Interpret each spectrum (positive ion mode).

{"title": "S1", "pepmass": 283.1718, "mz": [107.0506, 263.2147, 147.0825, 133.0665, 281.2253, 211.0777, 108.0533, 189.1301, 264.2200, 121.0659, 235.2189, 197.0638], "RelativeIntensity": [100, 14, 11, 9, 7, 6, 6, 4, 3, 3, 2, 2], "ann": ["C7H7O+", "", "C10H11O+", "C9H9O+", "", "C14H11O2+ (loss of C5H12)", "", "", "", "", "", ""]}
Assignment: Ion formula probably C19H23O2+. A better scan would help confirm this. Confidence 0.80. tR 248 s.

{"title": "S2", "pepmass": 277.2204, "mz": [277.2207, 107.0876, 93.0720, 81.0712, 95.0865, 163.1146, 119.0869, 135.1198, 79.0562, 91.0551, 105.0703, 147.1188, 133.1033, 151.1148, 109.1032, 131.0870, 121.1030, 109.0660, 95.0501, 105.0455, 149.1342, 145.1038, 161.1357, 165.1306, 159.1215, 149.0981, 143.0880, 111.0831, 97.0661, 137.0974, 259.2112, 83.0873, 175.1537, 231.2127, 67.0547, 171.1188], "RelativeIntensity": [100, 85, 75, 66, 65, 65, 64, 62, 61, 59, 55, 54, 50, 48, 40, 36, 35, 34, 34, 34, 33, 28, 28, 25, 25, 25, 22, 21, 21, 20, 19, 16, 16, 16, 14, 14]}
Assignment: Mass differences fit H2O to 259.2112, CH2O2 to 231.2127. Small ions: 149.1342 C11H17+, 121.1030 C9H13+, 109.1032 C8H13+, 95.0865 C7H11+, 83.0873 C6H11+, 81.0712 C6H9+, 79.0562 C6H7+. No confident formula. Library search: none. tR 279 s.

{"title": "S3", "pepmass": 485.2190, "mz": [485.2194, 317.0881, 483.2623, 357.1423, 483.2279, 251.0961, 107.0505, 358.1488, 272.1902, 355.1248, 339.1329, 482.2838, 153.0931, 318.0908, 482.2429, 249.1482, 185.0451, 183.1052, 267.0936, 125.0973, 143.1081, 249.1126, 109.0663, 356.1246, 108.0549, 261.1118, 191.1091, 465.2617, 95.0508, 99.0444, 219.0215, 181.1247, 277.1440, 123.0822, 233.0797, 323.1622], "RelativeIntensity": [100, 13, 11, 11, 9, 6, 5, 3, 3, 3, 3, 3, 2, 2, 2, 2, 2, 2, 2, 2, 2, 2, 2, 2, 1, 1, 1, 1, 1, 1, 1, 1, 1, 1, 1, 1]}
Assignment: Small ions: 123.0822 C8H11O+, 95.0508 C6H7O+. No confident formula. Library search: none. tR 246 s.

{"title": "S4", "pepmass": 405.2159, "mz": [213.1151, 227.1307, 231.1262, 157.0888, 245.1407, 125.0969, 83.0865, 217.1112, 111.0814, 387.2065, 123.0816, 175.0991, 199.0989, 143.0728, 189.1146, 125.0613, 403.2185, 139.0774, 171.1037, 97.1023, 214.1185, 217.1450, 403.1781, 97.0652, 151.0773, 403.2709, 107.0878, 243.1241, 369.1967, 153.0937, 228.1338, 95.0865, 135.0807, 161.0847, 246.1434, 163.0784], "RelativeIntensity": [100, 83, 51, 46, 35, 31, 31, 30, 30, 29, 27, 27, 26, 26, 26, 20, 16, 16, 15, 14, 14, 14, 12, 12, 11, 10, 10, 10, 9, 9, 8, 7, 7, 6, 6, 6], "ann": ["", "C12H19O4+", "", "", "C12H21O5+", "C8H13O+", "C6H11+", "", "C7H11O+", "", "C8H11O+", "", "C10H15O4+", "", "C9H17O4+", "C7H9O2+", "", "C8H11O2+", "C9H15O3+", "C7H13+", "", "C11H21O4+", "", "C6H9O+", "C9H11O2+", "", "", "C12H19O5+", "", "", "", "C7H11+", "C9H11O+", "", "", ""]}
Assignment: The ion is C19H33O9+. Confidence 0.99. tR 261 s.

{"title": "S5", "pepmass": 295.1938, "mz": [265.0843, 276.1982, 145.1040, 123.0823, 133.1026, 211.0770, 293.1757, 107.0873, 135.0827, 182.0832, 293.1417, 167.0600, 119.0870, 107.0497, 109.0656, 95.0870, 215.0237, 149.1340, 109.1007, 93.0711, 131.0847, 105.0715, 149.0972, 147.0823, 121.1022, 173.0990, 175.1139, 99.0434, 153.0913, 125.0978, 81.0719, 135.1164, 147.1168, 125.0607, 137.0969, 277.1411], "RelativeIntensity": [100, 97, 96, 84, 82, 73, 69, 69, 66, 64, 60, 59, 59, 55, 53, 53, 52, 50, 49, 48, 48, 48, 48, 46, 45, 40, 38, 36, 35, 34, 34, 34, 34, 33, 33, 30], "ann": ["", "", "", "C8H11O+", "C10H13+", "", "", "C8H11+", "", "", "", "", "C9H11+", "C7H7O+", "C7H9O+", "C7H11+", "", "C11H17+", "C8H13+", "C7H9+", "C10H11+", "C8H9+", "C10H13O+", "C10H11O+", "C9H13+", "", "C12H15O+", "C5H7O2+", "C9H13O2+", "C8H13O+", "C6H9+", "C10H15+", "C11H15+", "C7H9O2+", "C9H13O+", ""]}
Assignment: Ion formula probably C17H27O4+. Another ion of the same compound would help confirm this. Confidence 0.69. tR 235 s.

{"title": "S6", "pepmass": 315.1625, "mz": [223.0771, 211.0776, 149.0606, 199.0773, 237.0937, 195.0826, 105.0349, 279.1407, 151.0415, 233.0989, 251.1093, 219.0828, 238.1006, 261.1296, 224.0822, 213.0912, 210.0697, 209.0979, 225.0930, 197.0622, 212.0827, 302.1432, 250.0993, 183.0834, 181.0675, 107.0495, 198.0683, 150.0647, 236.0861, 111.0810, 191.0879, 297.1555, 221.0987, 121.0290, 205.1033, 133.1034], "RelativeIntensity": [100, 90, 81, 75, 74, 40, 36, 33, 30, 27, 27, 26, 22, 19, 19, 19, 16, 16, 16, 15, 15, 14, 14, 13, 13, 12, 12, 10, 10, 10, 10, 10, 10, 9, 9, 9], "ann": ["", "C14H11O2+", "C9H9O2+", "C13H11O2+", "C16H13O2+ (loss of C3H10O2)", "C14H11O+", "C7H5O+", "C19H19O2+ (loss of 2 H2O)", "", "C17H13O+ (loss of C2H10O3)", "C17H15O2+ (loss of C2H8O2)", "C16H11O+ (loss of C3H12O3)", "", "C19H17O+ (loss of 3 H2O)", "", "C14H13O2+", "", "C15H13O+", "C15H13O2+ (loss of C4H10O2)", "C13H9O2+", "", "", "", "", "", "C7H7O+", "", "", "", "C7H11O+", "", "", "C16H13O+ (loss of C3H10O3)", "C7H5O2+", "C16H13+", ""]}
Assignment: C19H23O4+; most likely C19H22O4 as [M+H]+. No structure assigned. Confidence 0.85. tR 225 s.
Possible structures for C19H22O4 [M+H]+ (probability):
  Oc1ccc2cc1-c1cc(ccc1O)CCC(O)CC(O)CC2: 0.35
  not listed: 0.65

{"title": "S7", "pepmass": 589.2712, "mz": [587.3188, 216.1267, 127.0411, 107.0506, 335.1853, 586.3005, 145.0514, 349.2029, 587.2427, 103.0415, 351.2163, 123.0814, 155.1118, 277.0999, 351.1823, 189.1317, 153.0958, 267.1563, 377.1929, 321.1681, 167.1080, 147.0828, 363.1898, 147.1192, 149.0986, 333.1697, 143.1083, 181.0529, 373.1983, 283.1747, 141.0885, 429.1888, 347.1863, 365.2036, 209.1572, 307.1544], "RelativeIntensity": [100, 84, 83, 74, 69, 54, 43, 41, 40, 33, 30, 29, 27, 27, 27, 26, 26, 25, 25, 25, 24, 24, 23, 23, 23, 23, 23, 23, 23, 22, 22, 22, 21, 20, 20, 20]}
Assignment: Ion formula probably C31H41O11+. A better scan would help confirm this. tR 261 s.

{"title": "S8", "pepmass": 387.2769, "mz": [205.1331, 178.1221, 206.1352, 137.0609, 167.0731, 181.0518, 385.2206, 385.1756, 285.0684, 267.0576, 165.0947, 281.1215, 135.0805, 185.0823, 123.0800, 151.0766, 149.0601, 197.0153, 89.0607, 153.0947, 95.0857, 137.0982, 163.1154, 179.1259, 155.1101, 97.0661], "RelativeIntensity": [100, 22, 11, 7, 7, 5, 4, 4, 4, 3, 3, 3, 3, 3, 3, 3, 2, 2, 2, 2, 2, 2, 2, 2, 2, 2], "ann": ["", "", "", "C8H9O2+", "", "", "", "", "", "", "", "", "", "", "", "", "", "", "", "", "", "", "", "", "", ""]}
Assignment: Ion formula probably C20H36N4NaO2+. Confidence 0.78. tR 220 s.

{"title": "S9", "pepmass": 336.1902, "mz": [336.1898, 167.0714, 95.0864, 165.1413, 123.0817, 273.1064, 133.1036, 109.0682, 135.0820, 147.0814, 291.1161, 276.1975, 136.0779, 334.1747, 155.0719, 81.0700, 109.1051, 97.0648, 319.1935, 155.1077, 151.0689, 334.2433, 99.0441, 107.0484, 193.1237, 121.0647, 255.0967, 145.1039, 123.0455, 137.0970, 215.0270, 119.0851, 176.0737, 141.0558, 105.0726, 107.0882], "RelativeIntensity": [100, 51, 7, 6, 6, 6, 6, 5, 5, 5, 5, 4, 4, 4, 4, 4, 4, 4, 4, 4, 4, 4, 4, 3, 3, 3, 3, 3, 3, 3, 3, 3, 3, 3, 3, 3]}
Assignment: Small ions: 95.0864 C7H11+. No confident formula. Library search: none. tR 261 s.

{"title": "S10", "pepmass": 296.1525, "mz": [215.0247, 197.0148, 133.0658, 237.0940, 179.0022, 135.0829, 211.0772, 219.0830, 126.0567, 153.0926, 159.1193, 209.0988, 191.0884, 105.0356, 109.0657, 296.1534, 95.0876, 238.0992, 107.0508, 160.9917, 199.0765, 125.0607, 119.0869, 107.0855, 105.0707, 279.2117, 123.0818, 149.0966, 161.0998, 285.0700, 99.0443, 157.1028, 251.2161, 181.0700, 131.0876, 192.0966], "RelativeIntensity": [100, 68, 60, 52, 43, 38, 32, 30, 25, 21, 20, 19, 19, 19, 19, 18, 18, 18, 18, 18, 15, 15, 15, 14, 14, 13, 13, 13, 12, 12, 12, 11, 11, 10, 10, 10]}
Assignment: Small ions: 126.0567 C6H8NO2+. No confident formula. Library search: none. tR 221 s.

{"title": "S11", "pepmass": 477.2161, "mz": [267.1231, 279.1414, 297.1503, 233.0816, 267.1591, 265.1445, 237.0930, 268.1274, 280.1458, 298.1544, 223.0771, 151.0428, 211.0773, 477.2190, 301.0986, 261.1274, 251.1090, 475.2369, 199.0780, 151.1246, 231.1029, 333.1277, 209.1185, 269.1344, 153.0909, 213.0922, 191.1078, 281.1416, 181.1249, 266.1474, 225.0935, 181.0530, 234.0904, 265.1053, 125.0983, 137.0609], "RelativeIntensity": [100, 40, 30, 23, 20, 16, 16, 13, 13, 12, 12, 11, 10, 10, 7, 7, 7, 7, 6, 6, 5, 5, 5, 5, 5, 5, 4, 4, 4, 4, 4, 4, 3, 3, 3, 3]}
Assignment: Mass differences fit C6H12O6 to 297.1503. Small ions: 151.1246 C9H15N2+. No confident formula. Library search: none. tR 227 s.

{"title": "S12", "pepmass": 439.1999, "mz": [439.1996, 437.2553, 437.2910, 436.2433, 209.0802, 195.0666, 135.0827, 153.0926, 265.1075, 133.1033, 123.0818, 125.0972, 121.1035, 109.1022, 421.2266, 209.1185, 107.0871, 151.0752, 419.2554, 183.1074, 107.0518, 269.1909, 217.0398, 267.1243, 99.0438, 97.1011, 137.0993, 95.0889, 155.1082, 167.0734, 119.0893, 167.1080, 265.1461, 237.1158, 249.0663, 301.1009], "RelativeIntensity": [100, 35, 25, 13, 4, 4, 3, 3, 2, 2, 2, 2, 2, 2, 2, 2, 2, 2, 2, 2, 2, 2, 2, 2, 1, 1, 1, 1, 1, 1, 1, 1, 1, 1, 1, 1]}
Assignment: Small ions: 109.1022 C8H13+, 107.0871 C8H11+. No confident formula. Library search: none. tR 259 s.

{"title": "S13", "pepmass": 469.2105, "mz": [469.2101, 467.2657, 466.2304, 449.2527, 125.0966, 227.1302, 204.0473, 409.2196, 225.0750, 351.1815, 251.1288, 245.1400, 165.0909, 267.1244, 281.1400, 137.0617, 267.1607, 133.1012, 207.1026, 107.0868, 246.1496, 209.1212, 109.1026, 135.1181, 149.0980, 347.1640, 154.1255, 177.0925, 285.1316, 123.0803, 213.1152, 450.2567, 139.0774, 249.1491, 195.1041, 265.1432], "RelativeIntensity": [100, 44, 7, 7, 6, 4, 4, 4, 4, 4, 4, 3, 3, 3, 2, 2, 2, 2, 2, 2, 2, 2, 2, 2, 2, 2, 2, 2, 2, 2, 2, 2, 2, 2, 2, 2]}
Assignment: Small ions: 135.1181 C10H15+, 109.1026 C8H13+, 107.0868 C8H11+. No confident formula. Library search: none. tR 257 s.

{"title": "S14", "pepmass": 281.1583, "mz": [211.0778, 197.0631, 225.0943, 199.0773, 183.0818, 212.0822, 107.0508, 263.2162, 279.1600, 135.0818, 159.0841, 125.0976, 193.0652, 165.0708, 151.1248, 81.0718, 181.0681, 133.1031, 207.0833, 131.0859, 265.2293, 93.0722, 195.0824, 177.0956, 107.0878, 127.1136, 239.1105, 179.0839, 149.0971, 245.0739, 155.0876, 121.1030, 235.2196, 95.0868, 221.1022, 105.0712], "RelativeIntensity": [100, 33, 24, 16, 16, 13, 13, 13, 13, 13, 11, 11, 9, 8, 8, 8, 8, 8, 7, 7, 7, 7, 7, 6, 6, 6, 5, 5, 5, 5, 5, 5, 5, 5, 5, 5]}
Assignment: Mass differences fit C4H8 to 225.0943. Small ions: 151.1248 C9H15N2+, 127.1136 C8H15O+, 121.1030 C9H13+, 81.0718 C6H9+. Formula candidates: C16H25O2S+, score 0.22. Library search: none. tR 256 s.

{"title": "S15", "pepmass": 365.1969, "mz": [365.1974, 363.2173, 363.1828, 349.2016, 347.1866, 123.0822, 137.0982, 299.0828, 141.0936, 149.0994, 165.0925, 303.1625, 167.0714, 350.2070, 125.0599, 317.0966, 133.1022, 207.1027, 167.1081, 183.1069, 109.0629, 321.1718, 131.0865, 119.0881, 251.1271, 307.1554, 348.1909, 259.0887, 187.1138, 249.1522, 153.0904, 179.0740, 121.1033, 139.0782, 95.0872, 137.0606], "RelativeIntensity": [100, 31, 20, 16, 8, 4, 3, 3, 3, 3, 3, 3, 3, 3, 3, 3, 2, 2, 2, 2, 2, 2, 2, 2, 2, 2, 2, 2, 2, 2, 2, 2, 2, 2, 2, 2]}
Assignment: Ion formula probably C16H33N2O3S2+. A better scan would help confirm this. tR 238 s.

{"title": "S16", "pepmass": 607.2825, "mz": [127.0406, 145.0514, 103.0405, 163.0623, 107.0503, 85.0297, 109.0301, 99.0452, 307.1072, 335.1863, 97.0288, 271.0861, 187.0613, 289.0935, 283.1715, 349.1849, 128.0438, 391.1949, 247.0855, 146.0546, 205.0747, 307.1595, 605.3362, 373.1859, 189.1289, 187.1136, 169.0524, 173.0656, 604.3109, 321.1685, 147.0834, 605.2929, 197.0628, 336.1948, 323.1868, 303.1707], "RelativeIntensity": [100, 96, 54, 26, 18, 13, 13, 12, 11, 10, 10, 9, 7, 7, 6, 6, 6, 6, 5, 5, 5, 5, 5, 4, 4, 4, 4, 4, 4, 3, 3, 3, 3, 3, 3, 3], "ann": ["C6H7O3+", "C6H9O4+", "C4H7O3+", "", "C7H7O+", "C4H5O2+", "C6H5O2+", "C5H7O2+", "", "C19H27O5+", "C5H5O2+", "", "C8H11O5+", "C12H17O8+", "C19H23O2+", "C16H29O8+", "", "C18H31O9+", "", "", "", "", "", "C18H29O8+", "C13H17O+", "", "", "", "", "", "", "", "", "", "", ""]}
Assignment: Ion formula probably C31H43O12+. Another ion of the same compound would help confirm this. Confidence 0.54. tR 257 s.

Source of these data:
Organism or sample type: Homo sapiens
Instrument: impact
Material: Urine
Method: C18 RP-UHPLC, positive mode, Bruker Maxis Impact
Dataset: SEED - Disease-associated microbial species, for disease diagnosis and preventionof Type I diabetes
